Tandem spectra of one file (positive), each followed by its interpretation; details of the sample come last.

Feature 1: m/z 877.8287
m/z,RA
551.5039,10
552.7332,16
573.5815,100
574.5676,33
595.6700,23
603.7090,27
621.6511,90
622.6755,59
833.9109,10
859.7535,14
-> Tentative composition C55H109N2O5+. This ion alone may not settle the call. Confidence 0.67. tR 4228 s.
Annotated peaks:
  551.5039 C35H67O4+
  621.6511 C42H85O2+

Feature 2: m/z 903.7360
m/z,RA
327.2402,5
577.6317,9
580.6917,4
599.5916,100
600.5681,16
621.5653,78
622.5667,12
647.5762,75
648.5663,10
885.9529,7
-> Composition C57H100NaO6+; not identified further. This scan alone may not settle the call. tR 4240 s.

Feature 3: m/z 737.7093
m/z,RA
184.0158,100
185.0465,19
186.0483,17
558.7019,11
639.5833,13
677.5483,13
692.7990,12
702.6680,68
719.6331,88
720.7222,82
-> Tentative composition C46H93N2O4+. This ion alone may not settle the call. tR 4275 s.

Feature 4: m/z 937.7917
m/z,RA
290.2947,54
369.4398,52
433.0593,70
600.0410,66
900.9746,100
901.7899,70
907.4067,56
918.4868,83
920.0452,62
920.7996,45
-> Tentative composition C59H105N2O6+. This ion alone may not settle the call. tR 4216 s.

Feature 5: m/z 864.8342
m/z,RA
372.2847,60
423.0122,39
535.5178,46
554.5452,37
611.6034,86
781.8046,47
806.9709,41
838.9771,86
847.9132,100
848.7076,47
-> Tentative composition C55H110NO5+. tR 4279 s.

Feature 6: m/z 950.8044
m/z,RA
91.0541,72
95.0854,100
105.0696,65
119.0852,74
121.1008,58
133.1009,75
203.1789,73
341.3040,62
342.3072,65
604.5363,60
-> Tentative composition C61H106NO6+. The selected precursor is its M+2 isotope peak. Confidence 0.63. tR 4231 s.

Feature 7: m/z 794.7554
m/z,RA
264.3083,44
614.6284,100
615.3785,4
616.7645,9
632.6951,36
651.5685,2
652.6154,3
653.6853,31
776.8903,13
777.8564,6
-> Tentative composition C50H100NO5+. This scan alone may not settle the call. Some main peaks are unassigned, so the spectrum may be mixed. tR 4213 s.

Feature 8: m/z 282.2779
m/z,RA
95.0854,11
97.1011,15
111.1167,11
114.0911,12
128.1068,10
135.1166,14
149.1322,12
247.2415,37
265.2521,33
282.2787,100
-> A weak lead: FA 18:1 amide, C18H35NO, [M+H]+. Confidence 0.53. tR 4254 s.
Annotated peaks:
  95.0854 C7H11+
  97.1011 C7H13+
  111.1167 C8H15+
  114.0911 C6H12NO+
  128.1068 C7H14NO+
  135.1166 C10H15+
  149.1322 C11H17+
  247.2415 C18H31+ (loss of H2O + NH3)
  265.2521 C18H33O+ (loss of NH3)
  282.2787 precursor

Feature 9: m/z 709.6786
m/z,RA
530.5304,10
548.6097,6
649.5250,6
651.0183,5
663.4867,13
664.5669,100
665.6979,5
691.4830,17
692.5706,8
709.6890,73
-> Tentative composition C44H89N2O4+. This ion alone may not settle the call. Some main peaks are unassigned, so the spectrum may be mixed. tR 4222 s.

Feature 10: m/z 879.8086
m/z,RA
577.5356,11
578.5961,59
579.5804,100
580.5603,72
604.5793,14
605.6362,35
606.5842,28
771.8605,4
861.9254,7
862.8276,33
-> Tentative composition C54H107N2O6+. This scan alone may not settle the call. Confidence 0.75. tR 4284 s.
Annotated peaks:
  579.5804 C37H75N2O2+
  605.6362 C40H81N2O+

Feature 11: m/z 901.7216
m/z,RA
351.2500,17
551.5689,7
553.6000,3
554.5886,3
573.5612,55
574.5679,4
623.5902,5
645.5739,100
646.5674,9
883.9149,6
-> Tentative composition C57H98NaO6+. This scan alone may not settle the call. tR 4218 s.

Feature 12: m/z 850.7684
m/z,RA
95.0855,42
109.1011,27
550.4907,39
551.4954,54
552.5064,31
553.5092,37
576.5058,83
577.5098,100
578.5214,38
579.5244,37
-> Tentative composition C53H102NO6+. The selected precursor is its M+2 isotope peak. tR 4244 s.

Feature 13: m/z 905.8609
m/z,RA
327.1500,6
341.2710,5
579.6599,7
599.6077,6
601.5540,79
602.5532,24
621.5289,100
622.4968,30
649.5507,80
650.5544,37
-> Tentative composition C57H113N2O5+. This ion alone may not settle the call. tR 4280 s.

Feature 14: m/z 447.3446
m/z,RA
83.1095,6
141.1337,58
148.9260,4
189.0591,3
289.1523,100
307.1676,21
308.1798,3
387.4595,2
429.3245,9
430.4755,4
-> Tentative composition C28H47O4+. This scan alone may not settle the call. Some main peaks are unassigned, so the spectrum may be mixed. tR 4206 s.

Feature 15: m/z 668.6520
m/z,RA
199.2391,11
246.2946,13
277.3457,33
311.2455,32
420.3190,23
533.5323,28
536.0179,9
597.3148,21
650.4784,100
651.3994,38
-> Tentative composition C42H86NO4+. This scan alone may not settle the call. tR 4244 s.

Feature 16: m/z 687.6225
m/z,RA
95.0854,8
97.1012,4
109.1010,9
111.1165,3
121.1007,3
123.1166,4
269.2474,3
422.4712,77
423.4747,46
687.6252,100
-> Tentative composition C43H84NaO4+. This ion alone may not settle the call. tR 4251 s.

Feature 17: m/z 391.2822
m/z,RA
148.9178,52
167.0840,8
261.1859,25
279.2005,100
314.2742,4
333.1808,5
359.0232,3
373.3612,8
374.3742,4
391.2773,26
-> Tentative composition C24H39O4+. Some main peaks are unassigned, so the spectrum may be mixed. tR 4206 s.

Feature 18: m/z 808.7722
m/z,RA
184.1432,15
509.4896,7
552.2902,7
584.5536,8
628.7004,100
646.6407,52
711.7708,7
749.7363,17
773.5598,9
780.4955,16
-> Tentative composition C51H102NO5+. tR 4285 s.

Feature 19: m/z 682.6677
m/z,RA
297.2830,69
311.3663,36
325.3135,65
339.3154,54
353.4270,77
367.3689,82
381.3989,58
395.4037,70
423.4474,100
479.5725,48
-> Tentative composition C43H88NO4+. Some main peaks are unassigned, so the spectrum may be mixed. tR 4239 s.

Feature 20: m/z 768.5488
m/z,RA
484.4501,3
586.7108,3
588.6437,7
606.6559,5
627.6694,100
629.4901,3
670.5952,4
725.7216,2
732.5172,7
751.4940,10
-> Tentative composition C43H79NO8P+. Some main peaks are unassigned, so the spectrum may be mixed. tR 4277 s.

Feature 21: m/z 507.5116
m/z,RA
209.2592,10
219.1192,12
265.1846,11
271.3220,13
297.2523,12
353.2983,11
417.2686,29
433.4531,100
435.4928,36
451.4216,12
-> Tentative composition C34H67O2+. tR 4264 s.

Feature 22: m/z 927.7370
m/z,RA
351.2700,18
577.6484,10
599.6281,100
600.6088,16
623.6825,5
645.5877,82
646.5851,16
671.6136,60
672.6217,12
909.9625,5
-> Composition C59H100NaO6+; not identified further. This scan alone may not settle the call. tR 4218 s.

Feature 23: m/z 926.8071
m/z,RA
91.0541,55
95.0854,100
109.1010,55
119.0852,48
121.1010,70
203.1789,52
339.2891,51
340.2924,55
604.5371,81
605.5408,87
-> Tentative composition C59H106NO6+. The selected precursor is its M+2 isotope peak. Confidence 0.82. tR 4244 s.

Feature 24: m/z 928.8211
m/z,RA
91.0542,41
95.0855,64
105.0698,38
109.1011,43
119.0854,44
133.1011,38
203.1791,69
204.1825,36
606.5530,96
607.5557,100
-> Tentative composition C59H108NO6+. The selected precursor is its M+2 isotope peak. Confidence 0.62. tR 4283 s.

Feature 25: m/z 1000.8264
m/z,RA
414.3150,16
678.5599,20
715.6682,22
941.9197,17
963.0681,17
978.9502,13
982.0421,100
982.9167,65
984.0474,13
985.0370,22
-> Tentative composition C65H110NO6+. This scan alone may not settle the call. tR 4225 s.

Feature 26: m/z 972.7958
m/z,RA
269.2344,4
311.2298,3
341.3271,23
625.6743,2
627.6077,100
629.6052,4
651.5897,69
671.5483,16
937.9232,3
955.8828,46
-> Tentative composition C63H106NO6+. Confidence 0.70. tR 4226 s.
Annotated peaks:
  627.6077 C43H79O2+
  651.5897 C41H79O5+
  671.5483 C42H73NO5+•

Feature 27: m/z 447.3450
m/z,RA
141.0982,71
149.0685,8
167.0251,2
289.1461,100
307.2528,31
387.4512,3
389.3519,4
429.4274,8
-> Tentative composition C28H47O4+. This scan alone may not settle the call. Some main peaks are unassigned, so the spectrum may be mixed. tR 4270 s.

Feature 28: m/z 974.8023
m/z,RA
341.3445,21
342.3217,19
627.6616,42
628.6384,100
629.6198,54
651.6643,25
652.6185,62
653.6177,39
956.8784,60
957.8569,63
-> Tentative composition C63H106NO6+. The selected precursor is its M+2 isotope peak. tR 4216 s.

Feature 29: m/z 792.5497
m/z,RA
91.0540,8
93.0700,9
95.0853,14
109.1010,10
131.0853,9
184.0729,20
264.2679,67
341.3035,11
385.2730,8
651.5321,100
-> Composition C45H79NO8P+; not identified further. Confidence 1.00. tR 4250 s.
Annotated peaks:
  91.0540 C7H7+
  93.0700 C7H9+
  95.0853 C7H11+
  109.1010 C8H13+
  131.0853 C10H11+
  184.0729 C5H15NO4P+
  264.2679 C18H34N+
  341.3035 C21H41O3+
  385.2730 C25H37O3+

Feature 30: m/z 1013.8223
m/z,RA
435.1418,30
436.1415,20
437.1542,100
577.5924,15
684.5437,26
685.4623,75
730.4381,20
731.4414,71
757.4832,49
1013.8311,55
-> Composition C65H109N2O6+; not identified further. This ion alone may not settle the call. tR 4223 s.

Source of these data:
Organism: Mus musculus
Acquired on: LTQ Orbitrap Velos
Preparation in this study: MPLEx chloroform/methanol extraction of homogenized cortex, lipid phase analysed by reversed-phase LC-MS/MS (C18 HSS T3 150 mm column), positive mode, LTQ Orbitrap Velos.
Extract: MPLEx chloroform/methanol, lipid phase
Material: brain cortex
Time: 2 days
Strain: C57BL/6J
Treatment: wild-type West Nile virus
Method: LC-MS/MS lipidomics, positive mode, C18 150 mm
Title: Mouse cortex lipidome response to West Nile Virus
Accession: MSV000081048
